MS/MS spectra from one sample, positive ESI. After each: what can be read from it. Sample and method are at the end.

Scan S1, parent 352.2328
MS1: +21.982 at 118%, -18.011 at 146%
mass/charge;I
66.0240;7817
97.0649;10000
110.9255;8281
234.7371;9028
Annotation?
Ion formula probably C16H34NO7+. This ion alone may not settle the call. Much of the strong signal is not assigned to this ion. It comes off at 11.6 min. CE 30.

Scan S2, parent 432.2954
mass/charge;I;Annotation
88.1120;10000;C5H14N+
99.0440;2395;C5H7O2+
114.0558;2461;
203.1551;2812;
Best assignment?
Ion formula probably C22H42NO7+. This scan alone may not settle the call. Confidence 0.71. The spectrum may be mixed. It comes off at 11.7 min. CE 30.

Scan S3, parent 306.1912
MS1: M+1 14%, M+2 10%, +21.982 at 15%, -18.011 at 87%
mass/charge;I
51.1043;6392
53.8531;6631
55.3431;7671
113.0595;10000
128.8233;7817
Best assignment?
Ion formula probably C14H28NO6+. This scan alone may not settle the call. Much of the strong signal is not assigned to this ion. It comes off at 11.7 min. CE 30.

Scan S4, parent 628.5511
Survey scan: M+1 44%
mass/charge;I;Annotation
83.0494;1318;C5H7O+
85.0648;1019;C5H9O+
89.0591;721;
95.0490;1294;C6H7O+
97.1010;1166;C7H13+
111.1328;737;
113.0595;10000;C6H9O2+
122.9535;670;
133.0860;864;
173.0813;3933;C8H13O4+
Annotation?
C37H74NO6+; most likely C37H70O6 as [M+NH4]+. No structure assigned. Confidence 0.85. It comes off at 11.7 min. CE 30.

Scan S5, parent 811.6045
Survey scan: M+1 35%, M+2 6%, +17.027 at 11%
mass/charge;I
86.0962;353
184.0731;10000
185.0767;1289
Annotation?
Lipid PC 38:4 (C46H84NO8P, [M+H]+); chains and positions are not fixed. The selected precursor is its M+1 isotope peak. Confidence 0.91. It comes off at 11.7 min. CE 30.

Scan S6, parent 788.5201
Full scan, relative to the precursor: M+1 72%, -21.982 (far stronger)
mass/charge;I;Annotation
85.0657;1202;
120.9663;2094;
164.0083;4258;C2H8NNaO4P+
165.0599;1185;
167.0725;1132;C12H9N+•
184.0732;10000;
185.0769;3159;
186.0777;3259;
647.5001;6743;
745.4784;1532;C41H71NaO8P+ (C2H5N lost)
What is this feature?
Ion formula probably C43H76NNaO8P+. Confidence 0.66. It comes off at 11.7 min. CE 30.

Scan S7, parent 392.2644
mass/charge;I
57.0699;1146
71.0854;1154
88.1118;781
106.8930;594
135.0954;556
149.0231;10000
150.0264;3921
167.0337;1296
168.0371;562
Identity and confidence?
Small ions: 88.1118 C5H14N+, 71.0854 C5H11+, 57.0699 C4H9+. The spectrum may be mixed. It comes off at 11.7 min. CE 30.

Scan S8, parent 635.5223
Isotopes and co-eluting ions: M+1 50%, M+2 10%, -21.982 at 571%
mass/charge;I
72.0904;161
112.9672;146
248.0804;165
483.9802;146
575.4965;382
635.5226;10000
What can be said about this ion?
Ion formula probably C37H72NaO6+. This ion alone may not settle the call. It comes off at 11.7 min. CE 30.

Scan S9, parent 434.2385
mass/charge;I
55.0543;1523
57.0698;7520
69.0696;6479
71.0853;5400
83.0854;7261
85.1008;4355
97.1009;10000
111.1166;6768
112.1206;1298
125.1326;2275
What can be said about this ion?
Candidate ion formulas, none certain: C20H36NO9+ (86% of fragment height). Under C20H36NO9+: fragment formulas: 125.1326 C9H17+, 111.1166 C8H15+, 97.1009 C7H13+, 85.1008 C6H13+, 83.0854 C6H11+, 71.0853 C5H11+, 69.0696 C5H9+, 57.0698 C4H9+, 55.0543 C4H7+. The spectrum may be mixed. It comes off at 11.7 min. CE 30.

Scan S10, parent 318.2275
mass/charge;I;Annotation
97.0647;8125;C6H9O+
99.0438;10000;C5H7O2+
101.0594;7402;C5H9O2+
113.0596;7905;C6H9O2+
115.0748;7920;C6H11O2+
222.2500;6421;
278.0887;6685;
Which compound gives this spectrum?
Ion formula probably C16H32NO5+. Confidence 0.57. The spectrum may be mixed. It comes off at 11.8 min. CE 30.

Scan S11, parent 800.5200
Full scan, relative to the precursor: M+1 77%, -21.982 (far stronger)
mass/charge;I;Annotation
86.0964;660;C5H12N+
120.9655;693;
164.0084;1044;C2H8NNaO4P+
184.0732;10000;
185.0762;3279;
186.0775;3196;
268.1299;452;
511.3823;638;
632.6677;455;
659.5010;2140;
What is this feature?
The ion is C44H76NNaO8P+. This scan alone may not settle the call. Confidence 0.93. It comes off at 11.8 min. CE 30.

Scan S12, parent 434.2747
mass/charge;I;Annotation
57.0698;5801;C4H9+
69.0699;6587;C5H9+
71.0853;5449;C5H11+
83.0857;4878;C6H11+
85.1010;3218;C6H13+
97.1011;10000;C7H13+
104.9897;3323;
111.1166;5317;C8H15+
287.2593;3127;C20H33N+•
287.3009;3708;
Which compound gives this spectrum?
Ion formula probably C21H40NO8+. This spectrum alone may not be enough to confirm it. Confidence 0.72. The spectrum may be mixed. It comes off at 11.8 min. CE 30.

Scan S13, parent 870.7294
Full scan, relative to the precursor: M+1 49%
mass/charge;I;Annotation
184.0732;10000;C5H15NO4P+
300.0133;341;
301.0113;631;
302.0095;538;
511.3923;928;
753.6170;1160;
Best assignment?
Ion formula probably C51H101NO7P+. This scan alone may not settle the call. Confidence 0.87. It comes off at 11.8 min. CE 30.

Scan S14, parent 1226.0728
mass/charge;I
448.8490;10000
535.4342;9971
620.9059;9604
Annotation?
Ion formula probably C74H145O12+. This ion alone may not settle the call. Much of the strong signal is not assigned to this ion. It comes off at 11.8 min. CE 30.

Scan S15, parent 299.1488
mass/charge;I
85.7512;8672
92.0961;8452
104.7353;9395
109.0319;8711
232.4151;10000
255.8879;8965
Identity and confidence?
Ion formula probably C15H23O6+. This ion alone may not settle the call. Much of the strong signal is not assigned to this ion. The spectrum may be mixed. It comes off at 11.8 min. CE 30.

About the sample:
Mass spectrometer: Thermo Orbitrap ID-X Tribrid
Run type: pooled QC
Method: positive mode lipidomics, C18
Sample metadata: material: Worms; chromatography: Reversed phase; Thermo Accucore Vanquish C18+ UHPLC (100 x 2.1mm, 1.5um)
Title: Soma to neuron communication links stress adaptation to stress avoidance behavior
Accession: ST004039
